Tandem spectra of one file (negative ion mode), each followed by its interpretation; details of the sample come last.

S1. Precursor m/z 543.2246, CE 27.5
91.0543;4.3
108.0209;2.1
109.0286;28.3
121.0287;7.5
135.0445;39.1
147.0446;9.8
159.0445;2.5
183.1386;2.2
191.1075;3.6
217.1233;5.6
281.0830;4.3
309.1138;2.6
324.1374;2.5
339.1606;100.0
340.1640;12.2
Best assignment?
Tentative formulas, best first: C30H31N4O6-, score 0.16. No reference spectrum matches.

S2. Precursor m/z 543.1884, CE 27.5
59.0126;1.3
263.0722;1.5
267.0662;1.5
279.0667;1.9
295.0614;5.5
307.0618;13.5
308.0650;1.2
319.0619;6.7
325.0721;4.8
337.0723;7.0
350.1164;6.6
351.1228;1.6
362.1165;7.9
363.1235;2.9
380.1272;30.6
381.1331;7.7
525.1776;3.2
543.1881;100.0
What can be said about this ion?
Tentative composition C29H27N4O7-. Confidence 0.68.
Assigned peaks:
- 263.0722: C17H11O3-
- 267.0662: C16H11O4-
- 279.0667: C17H11O4-
- 295.0614: C17H11O5-
- 363.1235: C22H19O5-
- 525.1776: C29H25N4O6- (H2O lost)
- 543.1881: precursor

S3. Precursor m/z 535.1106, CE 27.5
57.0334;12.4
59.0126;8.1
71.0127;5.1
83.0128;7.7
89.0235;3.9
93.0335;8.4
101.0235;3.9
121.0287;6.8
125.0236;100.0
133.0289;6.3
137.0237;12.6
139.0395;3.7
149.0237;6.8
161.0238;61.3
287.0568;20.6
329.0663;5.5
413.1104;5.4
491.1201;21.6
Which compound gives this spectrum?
Precursor loses CO2 to 491.1201. Formula: undetermined. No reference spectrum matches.

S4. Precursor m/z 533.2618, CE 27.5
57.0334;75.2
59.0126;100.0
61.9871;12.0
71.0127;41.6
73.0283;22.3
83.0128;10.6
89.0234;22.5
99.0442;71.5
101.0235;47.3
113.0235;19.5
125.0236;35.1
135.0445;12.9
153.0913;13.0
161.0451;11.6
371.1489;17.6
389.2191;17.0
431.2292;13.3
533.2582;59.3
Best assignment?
Tentative formulas, best first: C26H37N4O8-, score 0.09. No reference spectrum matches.

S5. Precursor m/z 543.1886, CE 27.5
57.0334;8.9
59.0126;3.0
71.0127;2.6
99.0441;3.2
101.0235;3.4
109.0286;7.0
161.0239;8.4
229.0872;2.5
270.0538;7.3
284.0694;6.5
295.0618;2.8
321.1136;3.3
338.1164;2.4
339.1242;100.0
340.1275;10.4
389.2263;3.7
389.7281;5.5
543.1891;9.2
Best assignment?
Tentative formulas, best first: C29H27N4O7-, score 0.10. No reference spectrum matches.

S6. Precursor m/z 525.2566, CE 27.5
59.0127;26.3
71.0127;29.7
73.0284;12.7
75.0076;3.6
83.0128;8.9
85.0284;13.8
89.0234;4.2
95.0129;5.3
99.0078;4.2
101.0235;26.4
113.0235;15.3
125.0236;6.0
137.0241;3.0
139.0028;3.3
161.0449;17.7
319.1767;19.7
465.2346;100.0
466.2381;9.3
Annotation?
Tentative formulas, best first: C24H37N4O9-, score 0.10. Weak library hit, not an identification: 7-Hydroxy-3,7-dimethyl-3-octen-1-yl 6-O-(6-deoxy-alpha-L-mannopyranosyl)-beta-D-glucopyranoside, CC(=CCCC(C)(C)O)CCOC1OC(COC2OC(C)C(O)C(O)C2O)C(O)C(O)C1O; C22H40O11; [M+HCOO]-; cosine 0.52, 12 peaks.

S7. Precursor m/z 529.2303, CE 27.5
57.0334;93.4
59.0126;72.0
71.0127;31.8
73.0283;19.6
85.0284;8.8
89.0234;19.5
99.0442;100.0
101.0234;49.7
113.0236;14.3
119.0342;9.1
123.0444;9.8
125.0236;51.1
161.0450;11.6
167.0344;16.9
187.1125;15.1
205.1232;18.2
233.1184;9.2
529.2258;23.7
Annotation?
Tentative formulas, best first: C26H33N4O8-, score 0.12. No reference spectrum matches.

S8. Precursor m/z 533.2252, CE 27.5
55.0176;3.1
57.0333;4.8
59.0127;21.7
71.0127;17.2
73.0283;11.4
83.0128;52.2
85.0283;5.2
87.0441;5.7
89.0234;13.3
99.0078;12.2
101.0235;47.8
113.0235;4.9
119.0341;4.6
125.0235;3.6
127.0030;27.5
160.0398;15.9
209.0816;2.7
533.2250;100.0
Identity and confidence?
Tentative formulas, best first: C25H33N4O9-, score 0.09. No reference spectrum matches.

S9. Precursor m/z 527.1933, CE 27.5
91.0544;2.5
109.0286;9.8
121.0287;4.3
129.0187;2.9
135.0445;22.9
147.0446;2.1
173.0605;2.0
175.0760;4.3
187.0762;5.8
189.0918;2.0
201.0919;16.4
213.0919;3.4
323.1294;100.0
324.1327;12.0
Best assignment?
Tentative formulas, best first: C29H27N4O6-, score 0.16. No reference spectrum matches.

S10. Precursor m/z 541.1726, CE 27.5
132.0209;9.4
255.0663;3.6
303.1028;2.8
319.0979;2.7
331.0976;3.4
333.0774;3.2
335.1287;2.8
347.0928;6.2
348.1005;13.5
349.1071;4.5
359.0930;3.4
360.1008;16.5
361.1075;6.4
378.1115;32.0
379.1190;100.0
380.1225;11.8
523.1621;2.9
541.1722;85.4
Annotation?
Precursor loses C6H10O5 to 379.1190. Tentative formulas, best first: C29H25N4O7-, score 0.29. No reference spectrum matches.

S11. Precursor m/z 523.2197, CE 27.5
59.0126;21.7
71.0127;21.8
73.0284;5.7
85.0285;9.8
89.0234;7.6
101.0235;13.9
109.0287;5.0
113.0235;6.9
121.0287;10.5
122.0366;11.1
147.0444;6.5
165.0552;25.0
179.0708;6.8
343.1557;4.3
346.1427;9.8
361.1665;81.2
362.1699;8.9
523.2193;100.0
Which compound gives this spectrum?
Precursor loses C6H10O5 to 361.1665. Tentative formulas, best first: C27H31N4O7-, score 0.11. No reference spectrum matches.

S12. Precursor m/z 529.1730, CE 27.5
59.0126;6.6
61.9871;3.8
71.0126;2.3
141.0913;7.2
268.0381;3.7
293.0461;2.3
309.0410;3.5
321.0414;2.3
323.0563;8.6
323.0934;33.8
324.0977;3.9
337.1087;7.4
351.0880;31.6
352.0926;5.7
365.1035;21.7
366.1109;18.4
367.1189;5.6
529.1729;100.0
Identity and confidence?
Tentative composition C27H29O11-. Confidence 0.56.
Assigned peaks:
- 141.0913: C8H13O2-
- 268.0381: C15H8O5-•
- 293.0461: C17H9O5-
- 309.0410: C17H9O6-
- 323.0563: C18H11O6-
- 323.0934: C19H15O5-
- 337.1087: C20H17O5-
- 351.0880: C20H15O6-
- 365.1035: C21H17O6-
- 366.1109: C21H18O6-•
- 367.1189: C21H19O6-
- 529.1729: precursor

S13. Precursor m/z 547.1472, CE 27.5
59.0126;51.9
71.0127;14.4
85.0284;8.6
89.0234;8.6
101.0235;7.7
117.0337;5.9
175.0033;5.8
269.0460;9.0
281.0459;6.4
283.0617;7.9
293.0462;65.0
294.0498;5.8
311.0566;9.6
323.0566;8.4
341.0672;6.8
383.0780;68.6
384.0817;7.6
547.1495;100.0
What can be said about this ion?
Tentative formulas, best first: C27H23N4O9-, score 0.11. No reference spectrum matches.

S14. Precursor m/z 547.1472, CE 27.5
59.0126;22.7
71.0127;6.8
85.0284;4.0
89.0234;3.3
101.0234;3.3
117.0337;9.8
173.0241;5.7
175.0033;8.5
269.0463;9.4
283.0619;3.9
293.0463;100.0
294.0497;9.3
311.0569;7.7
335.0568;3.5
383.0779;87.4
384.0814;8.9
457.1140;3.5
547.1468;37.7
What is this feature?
Tentative formulas, best first: C27H23N4O9-, score 0.11. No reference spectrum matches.

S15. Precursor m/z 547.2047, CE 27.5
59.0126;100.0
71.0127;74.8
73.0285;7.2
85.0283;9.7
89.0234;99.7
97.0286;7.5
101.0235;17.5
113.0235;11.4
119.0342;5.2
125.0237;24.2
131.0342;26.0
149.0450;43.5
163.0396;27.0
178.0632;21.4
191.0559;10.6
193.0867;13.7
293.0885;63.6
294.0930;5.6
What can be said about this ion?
Tentative formulas, best first: C25H31N4O10-, score 0.11. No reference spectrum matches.

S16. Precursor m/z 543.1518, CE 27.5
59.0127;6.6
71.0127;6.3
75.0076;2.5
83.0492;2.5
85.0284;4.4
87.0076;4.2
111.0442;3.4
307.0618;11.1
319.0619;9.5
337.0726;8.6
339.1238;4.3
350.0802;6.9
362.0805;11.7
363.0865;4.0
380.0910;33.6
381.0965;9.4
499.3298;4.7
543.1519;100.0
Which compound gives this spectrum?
Likely formula C27H28O12 ([M-H]-, ion C27H27O12-). Confidence 0.78.
Assigned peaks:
- 307.0618: C18H11O5-
- 319.0619: C19H11O5-
- 337.0726: C19H13O6-
- 339.1238: C20H19O5-
- 350.0802: C20H14O6-•
- 362.0805: C21H14O6-•
- 380.0910: C21H16O7-•
- 543.1519: precursor

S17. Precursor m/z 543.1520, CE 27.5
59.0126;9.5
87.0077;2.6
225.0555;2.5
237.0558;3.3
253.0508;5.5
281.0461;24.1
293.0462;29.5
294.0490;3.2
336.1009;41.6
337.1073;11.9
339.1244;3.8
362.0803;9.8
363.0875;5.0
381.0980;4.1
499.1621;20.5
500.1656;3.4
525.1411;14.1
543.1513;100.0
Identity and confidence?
Precursor loses H2O to 525.1411, CO2 to 499.1621. Tentative formulas, best first: C28H23N4O8-, score 0.30. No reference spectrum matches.

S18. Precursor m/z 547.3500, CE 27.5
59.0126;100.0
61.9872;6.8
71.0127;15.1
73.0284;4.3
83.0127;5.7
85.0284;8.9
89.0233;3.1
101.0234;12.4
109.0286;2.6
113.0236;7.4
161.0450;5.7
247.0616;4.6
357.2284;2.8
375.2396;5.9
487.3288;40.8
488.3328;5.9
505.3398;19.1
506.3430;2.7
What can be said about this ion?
Precursor loses C2H2O to 505.3398, C2H4O2 to 487.3288. Tentative formulas, best first: C29H47N4O6-, score 0.15. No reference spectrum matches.

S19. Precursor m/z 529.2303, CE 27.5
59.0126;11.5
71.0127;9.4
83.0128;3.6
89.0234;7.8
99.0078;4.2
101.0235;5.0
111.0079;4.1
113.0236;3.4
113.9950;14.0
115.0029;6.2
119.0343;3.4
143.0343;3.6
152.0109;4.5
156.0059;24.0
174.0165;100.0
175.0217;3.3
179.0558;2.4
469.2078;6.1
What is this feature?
Tentative formulas, best first: C26H33N4O8-, score 0.21. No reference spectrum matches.

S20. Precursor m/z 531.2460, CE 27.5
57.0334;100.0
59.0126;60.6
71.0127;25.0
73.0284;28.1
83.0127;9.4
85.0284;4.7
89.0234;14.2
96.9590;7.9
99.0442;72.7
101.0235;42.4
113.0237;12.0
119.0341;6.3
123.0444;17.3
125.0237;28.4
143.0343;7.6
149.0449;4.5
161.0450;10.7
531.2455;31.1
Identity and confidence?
Tentative formulas, best first: C26H35N4O8-, score 0.10. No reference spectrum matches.

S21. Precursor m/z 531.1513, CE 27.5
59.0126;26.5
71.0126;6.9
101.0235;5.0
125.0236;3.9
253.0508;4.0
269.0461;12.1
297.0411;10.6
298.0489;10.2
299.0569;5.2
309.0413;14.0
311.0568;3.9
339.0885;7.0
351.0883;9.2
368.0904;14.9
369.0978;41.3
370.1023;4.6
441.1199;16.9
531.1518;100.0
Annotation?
Tentative composition C26H27O12-. Confidence 0.57.
Assigned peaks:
- 101.0235: C4H5O3-
- 125.0236: C6H5O3-
- 253.0508: C15H9O4-
- 269.0461: C15H9O5-
- 297.0411: C16H9O6-
- 298.0489: C16H10O6-•
- 299.0569: C16H11O6-
- 309.0413: C17H9O6-
- 311.0568: C17H11O6-
- 339.0885: C19H15O6-
- 351.0883: C20H15O6-
- 368.0904: C20H16O7-•
- 369.0978: C20H17O7-
- 441.1199: C23H21O9- (C3H6O3 lost)
- 531.1518: precursor

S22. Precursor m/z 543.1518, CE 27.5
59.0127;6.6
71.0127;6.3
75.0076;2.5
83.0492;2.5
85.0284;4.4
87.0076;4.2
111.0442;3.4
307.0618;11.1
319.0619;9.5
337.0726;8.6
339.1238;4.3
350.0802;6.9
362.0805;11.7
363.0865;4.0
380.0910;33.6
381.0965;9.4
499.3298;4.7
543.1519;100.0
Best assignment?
Likely formula C27H28O12 ([M-H]-, ion C27H27O12-). Confidence 0.78.
Assigned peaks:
- 307.0618: C18H11O5-
- 319.0619: C19H11O5-
- 337.0726: C19H13O6-
- 339.1238: C20H19O5-
- 350.0802: C20H14O6-•
- 362.0805: C21H14O6-•
- 380.0910: C21H16O7-•
- 543.1519: precursor

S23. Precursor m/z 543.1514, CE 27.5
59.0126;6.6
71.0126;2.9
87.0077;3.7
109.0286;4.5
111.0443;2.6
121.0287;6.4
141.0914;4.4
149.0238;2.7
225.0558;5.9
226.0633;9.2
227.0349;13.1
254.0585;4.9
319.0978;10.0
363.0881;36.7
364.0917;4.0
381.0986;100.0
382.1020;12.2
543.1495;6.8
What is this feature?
Tentative composition C27H27O12-. Confidence 0.63.
Assigned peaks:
- 109.0286: C6H5O2-
- 121.0287: C7H5O2-
- 141.0914: C8H13O2-
- 225.0558: C14H9O3-
- 227.0349: C13H7O4-
- 319.0978: C20H15O4-
- 363.0881: C21H15O6-
- 381.0986: C21H17O7-
- 543.1495: precursor

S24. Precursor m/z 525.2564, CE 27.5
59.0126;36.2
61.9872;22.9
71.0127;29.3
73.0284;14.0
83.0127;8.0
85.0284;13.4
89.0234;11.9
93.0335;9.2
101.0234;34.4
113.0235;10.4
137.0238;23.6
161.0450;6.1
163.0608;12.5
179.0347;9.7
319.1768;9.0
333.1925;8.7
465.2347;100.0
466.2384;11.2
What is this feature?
Precursor loses C2H4O2 to 465.2347. Tentative formulas, best first: C24H37N4O9-, score 0.10. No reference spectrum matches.

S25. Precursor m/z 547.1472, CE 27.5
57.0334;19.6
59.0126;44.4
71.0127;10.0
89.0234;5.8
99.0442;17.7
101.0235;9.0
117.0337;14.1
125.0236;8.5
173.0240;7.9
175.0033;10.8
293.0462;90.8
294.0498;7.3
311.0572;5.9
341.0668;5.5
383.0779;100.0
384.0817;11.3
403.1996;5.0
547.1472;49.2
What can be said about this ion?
Tentative formulas, best first: C27H23N4O9-, score 0.12. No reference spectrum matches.

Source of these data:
Species named by the depositors: Ormosia hosiei
MS platform: Q Exactive
Dataset: Reference metabolome of Ormosia hosiei, several tissues, redundant spectra removed
